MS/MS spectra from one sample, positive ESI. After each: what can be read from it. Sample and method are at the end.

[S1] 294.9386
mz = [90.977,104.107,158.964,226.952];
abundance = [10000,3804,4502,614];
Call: Likely inorganic or metal-containing ion. tR 38 s.

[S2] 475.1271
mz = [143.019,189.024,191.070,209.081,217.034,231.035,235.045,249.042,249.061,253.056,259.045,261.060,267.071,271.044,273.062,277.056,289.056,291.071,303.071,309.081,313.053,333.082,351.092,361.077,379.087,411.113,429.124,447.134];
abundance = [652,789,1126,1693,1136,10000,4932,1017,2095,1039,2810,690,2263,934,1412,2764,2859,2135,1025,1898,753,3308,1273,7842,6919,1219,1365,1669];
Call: Precursor loses CO to 447.134, CH2O2 to 429.124, CH2O2 + H2O to 411.113. Candidate ion formulas, none certain: C20H27O11S+, score 0.46; C20H29O9P2+, score 0.23. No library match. tR 45 s.

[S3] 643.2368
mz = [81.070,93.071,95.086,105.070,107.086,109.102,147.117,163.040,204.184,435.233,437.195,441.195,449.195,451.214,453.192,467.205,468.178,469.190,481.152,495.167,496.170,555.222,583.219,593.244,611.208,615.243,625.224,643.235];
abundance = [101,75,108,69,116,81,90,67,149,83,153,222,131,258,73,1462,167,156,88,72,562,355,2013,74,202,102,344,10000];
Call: Precursor loses C2H4O2 to 583.219, C6H8O6 to 467.205. Candidate ion formulas, none certain: C32H36N4NaO9+, score 0.25. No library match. tR 46 s.

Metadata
Source: Stachytarpheta cayennensis
MS platform: Q Exactive
Extract: methanol-water (4:1)
Method: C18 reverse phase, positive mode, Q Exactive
Material: plant
Latitude and longitude as deposited: 21.63 N, 158.05 W
Project: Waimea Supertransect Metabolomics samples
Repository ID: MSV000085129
